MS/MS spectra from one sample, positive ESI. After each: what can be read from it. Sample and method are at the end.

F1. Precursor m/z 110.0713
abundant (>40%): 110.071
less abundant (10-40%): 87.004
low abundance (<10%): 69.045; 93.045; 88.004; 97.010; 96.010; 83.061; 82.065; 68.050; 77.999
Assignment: Tentative composition C5H8N3+. It comes off at 2.7 min.

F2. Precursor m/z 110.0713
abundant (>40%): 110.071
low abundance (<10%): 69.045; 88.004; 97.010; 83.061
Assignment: Composition C5H8N3+; not identified further. It comes off at 3.3 min.

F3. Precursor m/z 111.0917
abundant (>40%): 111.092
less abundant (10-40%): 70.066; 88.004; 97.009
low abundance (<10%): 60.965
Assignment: Composition C6H11N2+; not identified further. It comes off at 4.8 min.

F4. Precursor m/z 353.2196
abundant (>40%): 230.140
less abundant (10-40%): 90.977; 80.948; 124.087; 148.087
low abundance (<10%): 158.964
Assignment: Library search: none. No formula scored well. It comes off at 5.9 min.

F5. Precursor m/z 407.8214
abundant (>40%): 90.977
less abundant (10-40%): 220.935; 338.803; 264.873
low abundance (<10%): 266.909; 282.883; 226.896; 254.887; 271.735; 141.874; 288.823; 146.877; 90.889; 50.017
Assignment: Likely inorganic or metal-containing ion. It comes off at 6.2 min.
